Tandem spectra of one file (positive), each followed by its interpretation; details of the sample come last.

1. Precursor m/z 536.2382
70.0655 : 332 = C4H8N+
72.0811 : 125 = C4H10N+
74.0604 : 87 = C3H8NO+
84.0446 : 99 = C4H6NO+
84.0809 : 104 = C5H10N+
86.0966 : 1000 = C5H12N+
87.0554 : 50 = C3H7N2O+
88.0394 : 114 = C3H6NO2+
101.0710 : 85 = C4H9N2O+
104.0528 : 52 = C4H10NS+
110.0713 : 89 = C5H8N3+
113.0709 : 75 = C5H9N2O+
120.0810 : 118 = C8H10N+
129.1024 : 111
131.0815 : 66 = C5H11N2O2+
141.0660 : 557 = C6H9N2O2+
150.0587 : 105 = C5H12NO2S+
159.0768 : 83 = C6H11N2O3+
173.1285 : 54 = C8H17N2O2+
184.1087 : 65 = C8H14N3O2+
199.0712 : 55 = C8H11N2O4+
201.1235 : 404 = C9H17N2O3+
229.1189 : 84 = C10H17N2O4+
256.0930 : 407 = C10H14N3O5+
258.1097 : 56 = C10H16N3O5+
263.1425 : 62
274.1035 : 335 = C10H16N3O6+
359.1927 : 128 = C15H27N4O6+ (C6H11NO3S lost)
ID: Ion C21H38N5O9S+, likely [M+H]+ of C21H37N5O9S; structure open. RT 140 s.
Possible structures for C21H37N5O9S [M+H]+ (probability): 0.16 CCC(C)C(NC(=O)C(CC(=O)O)NC(=O)C(NC(=O)CN)C(C)O)C(=O)NC(CCSC)C(=O)O (in silico); 0.84 not listed

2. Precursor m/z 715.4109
70.0655 : 1000 = C4H8N+
72.0811 : 401 = C4H10N+
84.0448 : 315 = C4H6NO+
84.0809 : 186 = C5H10N+
86.0966 : 705 = C5H12N+
101.0713 : 354 = C4H9N2O+
102.0551 : 179 = C4H8NO2+
110.0713 : 221 = C5H8N3+
112.0872 : 54 = C5H10N3+
115.0863 : 60 = C5H11N2O+
129.1024 : 385
130.0863 : 77 = C6H12NO2+
141.1025 : 165 = C7H13N2O+
147.1121 : 69 = C6H15N2O2+
157.0973 : 66 = C7H13N2O2+
158.0933 : 82 = C6H12N3O2+
169.0971 : 60 = C8H13N2O2+
175.1195 : 89 = C6H15N4O2+
183.1129 : 191 = C9H15N2O2+
185.1651 : 212 = C10H21N2O+
200.1384 : 78
201.1239 : 385 = C9H17N2O3+
210.1268 : 62
212.1036 : 77 = C9H14N3O3+
213.1594 : 67 = C11H21N2O2+
228.1357 : 61
288.1577 : 57 = C13H18N7O+
315.2036 : 69
ID: Ion formula probably C30H55N10O10+. This scan alone may not settle the call. RT 140 s.

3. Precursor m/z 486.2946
70.0655 : 1000 = C4H8N+
72.0811 : 224 = C4H10N+
74.0605 : 53 = C3H8NO+
84.0445 : 160 = C4H6NO+
84.0810 : 256 = C5H10N+
86.0966 : 658 = C5H12N+
101.0710 : 76 = C4H9N2O+
102.0552 : 79 = C4H8NO2+
110.0714 : 157 = C5H8N3+
116.0707 : 82 = C5H10NO2+
120.0805 : 57 = C8H10N+
129.0660 : 48 = C5H9N2O2+
129.1024 : 213
136.0759 : 72 = C8H10NO+
159.0772 : 68 = C6H11N2O3+
167.0817 : 51 = C8H11N2O2+
169.1338 : 44 = C9H17N2O+
175.1194 : 69 = C6H15N4O2+
183.1495 : 81 = C10H19N2O+
185.0920 : 86 = C8H13N2O3+
187.1081 : 73 = C8H15N2O3+
197.1287 : 47 = C10H17N2O2+
200.1391 : 49 = C9H18N3O2+
215.1391 : 91 = C10H19N2O3+
238.1195 : 57 = C11H16N3O3+
255.1458 : 67 = C11H19N4O3+
260.1976 : 56 = C12H26N3O3+
373.2097 : 64 = C16H29N4O6+ (C6H11NO lost)
ID: Ion C22H40N5O7+, likely [M+H]+ of C22H39N5O7; structure open. RT 143 s.

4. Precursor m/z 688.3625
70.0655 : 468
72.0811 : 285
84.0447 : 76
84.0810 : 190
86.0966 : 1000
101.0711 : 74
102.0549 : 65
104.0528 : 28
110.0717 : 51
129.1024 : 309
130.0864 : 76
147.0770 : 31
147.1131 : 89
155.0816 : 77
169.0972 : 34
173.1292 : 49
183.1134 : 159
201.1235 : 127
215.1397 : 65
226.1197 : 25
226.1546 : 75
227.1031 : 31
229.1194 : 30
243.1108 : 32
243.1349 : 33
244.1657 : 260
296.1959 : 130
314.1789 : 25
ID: By mass alone: 155.0816 C7H11N2O2+, 147.1131 C6H15N2O2+, 130.0864 C6H12NO2+, 110.0717 C5H8N3+, 102.0549 C4H8NO2+, 101.0711 C4H9N2O+, 86.0966 C5H12N+, 84.0810 C5H10N+, 84.0447 C4H6NO+, 72.0811 C4H10N+, 70.0655 C4H8N+. Possible markers: 86.0966 (leucine or isoleucine immonium), 84.0810 (lysine or pipecolate immonium), 70.0655 (proline immonium). RT 141 s.

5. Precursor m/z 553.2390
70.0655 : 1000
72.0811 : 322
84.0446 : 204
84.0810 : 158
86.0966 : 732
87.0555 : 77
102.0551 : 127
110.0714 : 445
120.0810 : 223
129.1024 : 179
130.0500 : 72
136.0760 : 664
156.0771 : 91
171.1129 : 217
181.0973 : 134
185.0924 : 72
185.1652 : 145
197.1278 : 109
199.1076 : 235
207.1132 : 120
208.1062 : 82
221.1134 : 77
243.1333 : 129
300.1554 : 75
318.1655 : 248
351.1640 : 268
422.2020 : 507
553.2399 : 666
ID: By mass alone: 171.1129 C8H15N2O2+, 156.0771 C6H10N3O2+, 136.0760 C8H10NO+, 130.0500 C5H8NO3+, 120.0810 C8H10N+, 110.0714 C5H8N3+, 102.0551 C4H8NO2+, 87.0555 C3H7N2O+, 86.0966 C5H12N+, 84.0810 C5H10N+, 84.0446 C4H6NO+, 72.0811 C4H10N+, 70.0655 C4H8N+. Possible markers: 136.0760 (tyrosine immonium), 120.0810 (phenylalanine immonium), 110.0714 (histidine immonium). RT 142 s.

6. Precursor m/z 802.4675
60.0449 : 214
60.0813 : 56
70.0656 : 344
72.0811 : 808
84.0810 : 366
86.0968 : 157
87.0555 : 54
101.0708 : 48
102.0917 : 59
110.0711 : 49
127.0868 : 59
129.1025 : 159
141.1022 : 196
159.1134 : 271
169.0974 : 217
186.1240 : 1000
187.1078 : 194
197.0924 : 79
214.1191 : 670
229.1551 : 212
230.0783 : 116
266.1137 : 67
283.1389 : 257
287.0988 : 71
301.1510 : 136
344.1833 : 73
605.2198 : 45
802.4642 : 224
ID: By mass alone: 169.0974 C8H13N2O2+, 159.1134 C7H15N2O2+, 141.1022 C7H13N2O+, 127.0868 C6H11N2O+, 102.0917 C5H12NO+, 87.0555 C3H7N2O+, 86.0968 C5H12N+, 84.0810 C5H10N+, 72.0811 C4H10N+, 70.0656 C4H8N+, 60.0813 C3H10N+, 60.0449 C2H6NO+. Possible markers: 86.0968 (leucine or isoleucine immonium), 84.0810 (lysine or pipecolate immonium), 70.0656 (proline immonium). RT 136 s.

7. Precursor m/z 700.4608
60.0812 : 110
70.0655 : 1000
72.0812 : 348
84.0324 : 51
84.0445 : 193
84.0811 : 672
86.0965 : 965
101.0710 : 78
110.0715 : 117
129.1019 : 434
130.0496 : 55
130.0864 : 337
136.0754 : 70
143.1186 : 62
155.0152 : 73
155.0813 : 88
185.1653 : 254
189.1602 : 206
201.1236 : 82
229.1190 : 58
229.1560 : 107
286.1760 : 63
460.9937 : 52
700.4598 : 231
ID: By mass alone: 143.1186 C7H15N2O+, 130.0864 C6H12NO2+, 130.0496 C5H8NO3+, 110.0715 C5H8N3+, 101.0710 C4H9N2O+, 86.0965 C5H12N+, 84.0811 C5H10N+, 84.0445 C4H6NO+, 72.0812 C4H10N+, 70.0655 C4H8N+, 60.0812 C3H10N+. Possible markers: 86.0965 (leucine or isoleucine immonium), 84.0811 (lysine or pipecolate immonium), 84.0445 (glutamate or glutamine fragment). RT 138 s.

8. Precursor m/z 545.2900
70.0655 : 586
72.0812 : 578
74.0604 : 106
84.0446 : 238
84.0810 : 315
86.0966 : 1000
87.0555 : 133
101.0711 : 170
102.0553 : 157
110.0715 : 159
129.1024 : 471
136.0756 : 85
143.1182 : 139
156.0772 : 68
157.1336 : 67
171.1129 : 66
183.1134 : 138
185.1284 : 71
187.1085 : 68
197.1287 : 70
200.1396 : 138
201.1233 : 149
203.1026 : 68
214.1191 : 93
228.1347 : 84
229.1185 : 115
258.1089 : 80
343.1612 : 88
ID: By mass alone: 171.1129 C8H15N2O2+, 157.1336 C8H17N2O+, 156.0772 C6H10N3O2+, 143.1182 C7H15N2O+, 136.0756 C8H10NO+, 110.0715 C5H8N3+, 102.0553 C4H8NO2+, 101.0711 C4H9N2O+, 87.0555 C3H7N2O+, 86.0966 C5H12N+, 84.0810 C5H10N+, 84.0446 C4H6NO+, 74.0604 C3H8NO+, 72.0812 C4H10N+, 70.0655 C4H8N+. Possible markers: 110.0715 (histidine immonium), 86.0966 (leucine or isoleucine immonium), 84.0810 (lysine or pipecolate immonium). RT 133 s.

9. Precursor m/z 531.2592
70.0655 : 1000 = C4H8N+
71.0688 : 26
72.0811 : 205 = C4H10N+
74.0604 : 27
84.0447 : 46 = C4H6NO+
84.0809 : 52 = C5H10N+
86.0966 : 211 = C5H12N+
87.0557 : 26
101.0711 : 31
102.0552 : 37
110.0714 : 46 = C5H8N3+
127.0868 : 58 = C6H11N2O+
129.1024 : 69
141.1024 : 558 = C7H13N2O+
143.1183 : 27
150.0584 : 86 = C5H12NO2S+
169.0974 : 758 = C8H13N2O2+
170.1010 : 30
186.1239 : 266 = C8H16N3O2+
187.1092 : 28
199.1801 : 23
201.1244 : 26
214.1188 : 55 = C9H16N3O3+
215.1395 : 32
221.0957 : 154
229.1546 : 34
318.1484 : 750
319.1508 : 53
ID: Ion formula probably C22H39N6O7S+. RT 141 s.
Possible structures for C22H38N6O7S [M+H]+ (probability): 0.17 CSCCC(NC(=O)C(C)NC(=O)C1CCCN1C(=O)C(NC(=O)C(N)CC(N)=O)C(C)C)C(=O)O (in silico); 0.83 not listed

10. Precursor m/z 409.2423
70.0655 : 223 = C4H8N+
72.0811 : 117 = C4H10N+
84.0446 : 84 = C4H6NO+
84.0810 : 136 = C5H10N+
86.0966 : 1000 = C5H12N+
87.0998 : 81
102.0551 : 45 = C4H8NO2+
110.0713 : 70 = C5H8N3+
120.0810 : 690 = C8H10N+
121.0845 : 92
129.1023 : 138
130.0499 : 37
136.0759 : 63 = C8H10NO+
140.0685 : 98 = C5H11NNaO2+
148.0605 : 82 = C5H10NO4+
173.1288 : 37
183.1131 : 38
200.1399 : 46 = C9H18N3O2+
201.1236 : 47 = C9H17N2O3+
211.1057 : 300 = C8H16N2NaO3+ (C10H18N2O2 lost)
233.1653 : 317 = C14H21N2O+ (C4H13N2NaO4 lost)
234.1687 : 94
261.1613 : 86
264.1685 : 90 = C12H23N3NaO2+ (C6H11NO3 lost)
295.1290 : 102
310.1736 : 775 = C13H25N3NaO4+ (C5H9NO lost)
311.1772 : 48
409.2438 : 951 = precursor
ID: Ion C18H34N4NaO5+, likely [M+Na]+ of C18H34N4O5; structure open. Another ion of the same compound would help confirm this. RT 133 s.

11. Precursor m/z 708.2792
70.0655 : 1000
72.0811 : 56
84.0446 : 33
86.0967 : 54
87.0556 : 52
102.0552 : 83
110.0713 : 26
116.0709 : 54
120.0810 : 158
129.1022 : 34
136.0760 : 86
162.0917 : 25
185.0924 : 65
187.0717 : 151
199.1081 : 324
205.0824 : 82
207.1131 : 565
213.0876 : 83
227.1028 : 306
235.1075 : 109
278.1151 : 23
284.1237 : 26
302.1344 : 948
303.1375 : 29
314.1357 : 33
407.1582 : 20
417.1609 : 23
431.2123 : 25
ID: By mass alone: 136.0760 C8H10NO+, 120.0810 C8H10N+, 116.0709 C5H10NO2+, 102.0552 C4H8NO2+, 87.0556 C3H7N2O+, 86.0967 C5H12N+, 72.0811 C4H10N+, 70.0655 C4H8N+. Possible markers: 120.0810 (phenylalanine immonium), 70.0655 (proline immonium). Formula candidates: C27H47N3NaO17+ (100% of fragment height). RT 134 s.

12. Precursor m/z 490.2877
70.0655 : 634 = C4H8N+
72.0812 : 522 = C4H10N+
74.0603 : 142 = C3H8NO+
84.0446 : 196 = C4H6NO+
84.0810 : 280 = C5H10N+
86.0966 : 1000 = C5H12N+
87.0997 : 101
102.0550 : 117 = C4H8NO2+
110.0715 : 246 = C5H8N3+
120.0811 : 88 = C8H10N+
129.1023 : 402
130.0499 : 77 = C5H8NO3+
130.0864 : 174 = C6H12NO2+
143.1181 : 419 = C7H15N2O+
147.0769 : 78 = C5H11N2O3+
156.0769 : 78 = C6H10N3O2+
159.0766 : 90 = C6H11N2O3+
171.1128 : 181 = C8H15N2O2+
173.1283 : 81 = C8H17N2O2+
175.1080 : 92 = C7H15N2O3+
185.0922 : 267 = C8H13N2O3+
187.1081 : 113 = C8H15N2O3+
201.1237 : 112 = C9H17N2O3+
203.1032 : 136 = C8H15N2O4+
242.1137 : 294 = C10H16N3O4+
245.1124 : 82
260.1244 : 164 = C10H18N3O5+
345.2137 : 134 = C15H29N4O5+ (C6H11NO3 lost)
ID: Ion C21H40N5O8+, likely [M+H]+ of C21H39N5O8; structure open. RT 136 s.

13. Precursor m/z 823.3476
56.0500 : 55 = C3H6N+
66.8912 : 53
70.0655 : 299 = C4H8N+
74.0605 : 99 = C3H8NO+
86.0966 : 680 = C5H12N+
101.0278 : 61
102.0552 : 216 = C4H8NO2+
104.0529 : 521 = C4H10NS+
110.0713 : 449 = C5H8N3+
133.0606 : 480 = C4H9N2O3+
149.0754 : 61 = C5H13N2OS+
154.0503 : 52 = C7H8NO3+
168.0657 : 54
183.1125 : 67 = C9H15N2O2+
185.0925 : 64
189.0876 : 220
201.1235 : 107 = C9H17N2O3+
203.1023 : 496 = C8H15N2O4+
217.0822 : 424
227.9031 : 57
231.0975 : 1000 = C9H15N2O5+
260.1068 : 90
264.1019 : 286
312.1561 : 72
344.1825 : 79
512.8375 : 56
642.1212 : 55
693.5624 : 61
ID: Ion C32H55N8O15S+, likely [M+H]+ of C32H54N8O15S; structure open. Class: Carboxylic acids and derivatives. RT 133 s.

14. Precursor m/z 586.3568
70.0655 : 262 = C4H8N+
72.0811 : 1000 = C4H10N+
84.0810 : 66 = C5H10N+
86.0966 : 123 = C5H12N+
110.0715 : 85 = C5H8N3+
129.0659 : 47 = C5H9N2O2+
129.1024 : 180
143.1182 : 50 = C7H15N2O+
157.0970 : 77 = C7H13N2O2+
161.0921 : 152 = C6H13N2O3+
171.1130 : 114 = C8H15N2O2+
171.1494 : 379 = C9H19N2O+
183.1131 : 104 = C9H15N2O2+
199.1442 : 245 = C10H19N2O2+
200.1386 : 56
211.1439 : 40
225.1960 : 64 = C13H25N2O+
228.1347 : 416 = C10H18N3O3+
253.1917 : 49 = C14H25N2O2+
270.1805 : 48
282.1819 : 51 = C14H24N3O3+
299.1713 : 110
299.2080 : 123 = C14H27N4O3+
327.2030 : 338
388.2184 : 41 = C16H30N5O6+ (C10H18N2O2 lost)
398.2383 : 53
398.2849 : 74
426.2713 : 89 = C20H36N5O5+ (C6H12N2O3 lost)
ID: Ion C26H48N7O8+, likely [M+H]+ of C26H47N7O8; structure open. RT 133 s.

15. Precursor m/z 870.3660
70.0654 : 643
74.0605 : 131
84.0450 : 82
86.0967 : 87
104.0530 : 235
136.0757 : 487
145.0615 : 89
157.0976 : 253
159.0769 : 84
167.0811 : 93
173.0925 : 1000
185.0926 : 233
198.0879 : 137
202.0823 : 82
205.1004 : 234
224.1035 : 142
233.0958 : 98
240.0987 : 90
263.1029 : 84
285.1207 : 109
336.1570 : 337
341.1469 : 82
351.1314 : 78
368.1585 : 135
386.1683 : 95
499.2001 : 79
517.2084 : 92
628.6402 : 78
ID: By mass alone: 173.0925 C7H13N2O3+, 159.0769 C6H11N2O3+, 157.0976 C7H13N2O2+, 145.0615 C5H9N2O3+, 136.0757 C8H10NO+, 86.0967 C5H12N+, 84.0450 C4H6NO+, 74.0605 C3H8NO+, 70.0654 C4H8N+. Possible markers: 136.0757 (tyrosine immonium), 70.0654 (proline immonium). RT 141 s.

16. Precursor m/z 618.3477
70.0655 : 203 = C4H8N+
72.0812 : 266 = C4H10N+
74.0603 : 43 = C3H8NO+
84.0445 : 106 = C4H6NO+
84.0810 : 111 = C5H10N+
86.0966 : 1000 = C5H12N+
101.0713 : 61 = C4H9N2O+
102.0550 : 50 = C4H8NO2+
110.0714 : 59 = C5H8N3+
117.1023 : 36
120.0656 : 40
129.1022 : 111
130.0501 : 62 = C5H8NO3+
141.0660 : 89 = C6H9N2O2+
147.0763 : 67 = C5H11N2O3+
185.1649 : 63 = C10H21N2O+
201.1231 : 40
212.1037 : 42 = C9H14N3O3+
213.0874 : 90 = C9H13N2O4+
215.1398 : 39
228.1348 : 101 = C10H18N3O3+
230.1141 : 212 = C9H16N3O4+
231.0977 : 114 = C9H15N2O5+
248.1243 : 119 = C9H18N3O5+
254.1499 : 355 = C12H20N3O3+
272.1606 : 125 = C12H22N3O4+
343.2337 : 44 = C16H31N4O4+
371.2296 : 62
ID: Ion formula probably C26H48N7O10+. RT 136 s.
Possible structures for C26H47N7O10 [M+H]+ (probability): 0.12 CC(C)CC(NC(=O)C(NC(=O)CN)C(C)O)C(=O)NC(C(=O)NC(CCC(N)=O)C(=O)NC(C(=O)O)C(C)O)C(C)C (in silico); 0.88 not listed

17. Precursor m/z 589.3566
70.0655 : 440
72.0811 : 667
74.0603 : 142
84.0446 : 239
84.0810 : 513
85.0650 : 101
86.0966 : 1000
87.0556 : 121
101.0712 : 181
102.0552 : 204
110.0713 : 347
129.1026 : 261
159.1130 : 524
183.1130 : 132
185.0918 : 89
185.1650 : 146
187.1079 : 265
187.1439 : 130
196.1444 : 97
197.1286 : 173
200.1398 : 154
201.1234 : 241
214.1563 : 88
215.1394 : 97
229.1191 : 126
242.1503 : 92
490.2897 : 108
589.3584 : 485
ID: By mass alone: 159.1130 C7H15N2O2+, 110.0713 C5H8N3+, 102.0552 C4H8NO2+, 101.0712 C4H9N2O+, 87.0556 C3H7N2O+, 86.0966 C5H12N+, 85.0650 C5H9O+, 84.0810 C5H10N+, 84.0446 C4H6NO+, 74.0603 C3H8NO+, 72.0811 C4H10N+, 70.0655 C4H8N+. Possible markers: 110.0713 (histidine immonium), 86.0966 (leucine or isoleucine immonium), 84.0810 (lysine or pipecolate immonium). RT 137 s.

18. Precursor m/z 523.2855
56.0500 : 73 = C3H6N+
60.0448 : 114 = C2H6NO+
70.0655 : 1000 = C4H8N+
72.0812 : 510 = C4H10N+
74.0604 : 188 = C3H8NO+
84.0445 : 254 = C4H6NO+
84.0810 : 343 = C5H10N+
86.0966 : 778 = C5H12N+
87.0554 : 85 = C3H7N2O+
101.0710 : 153 = C4H9N2O+
102.0552 : 161 = C4H8NO2+
110.0714 : 583 = C5H8N3+
116.0709 : 88 = C5H10NO2+
120.0809 : 788 = C8H10N+
121.0843 : 83
129.0658 : 81 = C5H9N2O2+
129.1023 : 364
136.0757 : 231 = C8H10NO+
165.1028 : 104 = C9H13N2O+
169.0584 : 79 = C5H10N2NaO3+
187.1441 : 147 = C9H19N2O2+
201.1235 : 94 = C9H17N2O3+
229.1187 : 80 = C10H17N2O4+
350.2054 : 92 = C16H29N3NaO4+ (C6H11N3O3 lost)
407.2271 : 91 = C18H32N4NaO5+ (C4H8N2O2 lost)
451.2508 : 164
452.2498 : 246
523.2874 : 672 = precursor
ID: Ion C22H40N6NaO7+, likely [M+Na]+ of C22H40N6O7; structure open. Another ion of the same compound would help confirm this. RT 137 s.

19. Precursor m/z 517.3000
70.0655 : 649 = C4H8N+
72.0811 : 723 = C4H10N+
74.0604 : 201 = C3H8NO+
84.0446 : 223 = C4H6NO+
84.0810 : 195 = C5H10N+
86.0966 : 1000 = C5H12N+
101.0711 : 151 = C4H9N2O+
110.0713 : 203 = C5H8N3+
116.0706 : 103 = C5H10NO2+
120.0811 : 98 = C8H10N+
129.1024 : 264
141.0657 : 100 = C6H9N2O2+
143.1181 : 224 = C7H15N2O+
147.0766 : 129 = C5H11N2O3+
155.1181 : 131 = C8H15N2O+
169.0611 : 210 = C7H9N2O3+
171.1129 : 123 = C8H15N2O2+
173.1288 : 602 = C8H17N2O2+
183.1127 : 103 = C9H15N2O2+
186.0876 : 617 = C7H12N3O3+
198.0881 : 124 = C8H12N3O3+
200.1398 : 107 = C9H18N3O2+
201.1236 : 338 = C9H17N2O3+
243.1344 : 101 = C11H19N2O4+
252.0975 : 137 = C11H14N3O4+
269.1247 : 469 = C11H17N4O4+
287.1350 : 310 = C11H19N4O5+
368.1933 : 211 = C16H26N5O5+ (C6H15NO3 lost)
ID: Ion C22H41N6O8+, likely [M+H]+ of C22H40N6O8; structure open. This scan alone may not settle the call. RT 139 s.

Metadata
Sample origin: Mus musculus
Instrument: Q Exactive
Method: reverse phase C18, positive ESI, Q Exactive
Extract: methanol-water (1:1)
Dataset: ABX 3D Mouse Plates 1-16
